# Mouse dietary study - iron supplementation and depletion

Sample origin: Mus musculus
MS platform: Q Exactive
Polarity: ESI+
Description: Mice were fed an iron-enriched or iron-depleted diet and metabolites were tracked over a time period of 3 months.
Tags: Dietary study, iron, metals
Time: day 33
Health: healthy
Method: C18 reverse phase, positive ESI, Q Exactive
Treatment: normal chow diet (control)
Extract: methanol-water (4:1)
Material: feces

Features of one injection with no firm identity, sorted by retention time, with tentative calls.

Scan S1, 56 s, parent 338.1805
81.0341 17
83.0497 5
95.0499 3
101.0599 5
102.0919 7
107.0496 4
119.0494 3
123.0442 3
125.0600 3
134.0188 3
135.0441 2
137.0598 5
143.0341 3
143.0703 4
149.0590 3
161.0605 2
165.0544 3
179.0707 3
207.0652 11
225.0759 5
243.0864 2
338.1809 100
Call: By mass alone: 125.0600 C7H9O2+, 107.0496 C7H7O+, 102.0919 C5H12NO+, 101.0599 C5H9O2+, 95.0499 C6H7O+, 83.0497 C5H7O+, 81.0341 C5H5O+. Formula: undetermined. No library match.

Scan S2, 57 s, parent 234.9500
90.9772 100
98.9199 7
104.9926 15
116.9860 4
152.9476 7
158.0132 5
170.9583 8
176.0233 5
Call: Reads as inorganic or metal-containing ion. Estimated probability 0.80.

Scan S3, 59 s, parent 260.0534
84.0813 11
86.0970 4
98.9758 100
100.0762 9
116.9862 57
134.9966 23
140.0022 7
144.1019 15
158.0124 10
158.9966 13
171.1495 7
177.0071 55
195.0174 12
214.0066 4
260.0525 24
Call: Best ion formula, uncertain: C8H15KNO6+. Another ion of the same compound would help confirm this. Some main peaks are unassigned, so the spectrum may be mixed.

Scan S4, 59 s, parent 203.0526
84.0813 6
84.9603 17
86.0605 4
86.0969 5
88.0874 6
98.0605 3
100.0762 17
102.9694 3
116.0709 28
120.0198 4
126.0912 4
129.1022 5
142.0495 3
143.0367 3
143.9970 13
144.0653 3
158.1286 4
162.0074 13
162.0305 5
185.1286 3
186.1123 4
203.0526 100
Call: By mass alone: 98.0605 C5H8NO+. Formula: undetermined. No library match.

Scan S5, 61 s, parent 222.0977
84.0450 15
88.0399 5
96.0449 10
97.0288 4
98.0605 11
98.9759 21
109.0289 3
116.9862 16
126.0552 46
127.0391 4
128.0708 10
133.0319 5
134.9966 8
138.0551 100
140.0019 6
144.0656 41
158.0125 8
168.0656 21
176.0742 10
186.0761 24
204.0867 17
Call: Neutral losses: H2O to 204.0867, 2 H2O to 186.0761, 3 H2O to 168.0656. [M+H]+ of C8H15NO6; probably N-acetylglucosamine, CC(=O)NC1C(O)OC(CO)C(O)C1O or a near isomer. Estimated probability 0.74.

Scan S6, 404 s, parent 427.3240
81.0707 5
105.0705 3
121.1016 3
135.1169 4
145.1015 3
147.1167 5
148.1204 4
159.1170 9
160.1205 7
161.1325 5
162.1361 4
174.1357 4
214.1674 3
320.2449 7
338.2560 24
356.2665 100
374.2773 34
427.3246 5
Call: The ion is C24H44NO5+. The selected precursor is its M+1 isotope peak.

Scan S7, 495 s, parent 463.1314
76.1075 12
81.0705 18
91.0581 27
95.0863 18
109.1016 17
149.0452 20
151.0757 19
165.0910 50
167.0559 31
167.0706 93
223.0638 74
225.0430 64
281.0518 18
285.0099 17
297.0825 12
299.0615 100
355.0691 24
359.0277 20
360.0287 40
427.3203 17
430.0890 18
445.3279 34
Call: By mass alone: 109.1016 C8H13+, 95.0863 C7H11+, 81.0705 C6H9+. Formula: undetermined. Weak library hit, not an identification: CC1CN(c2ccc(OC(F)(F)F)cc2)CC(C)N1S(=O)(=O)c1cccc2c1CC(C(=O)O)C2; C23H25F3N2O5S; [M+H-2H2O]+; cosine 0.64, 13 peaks.
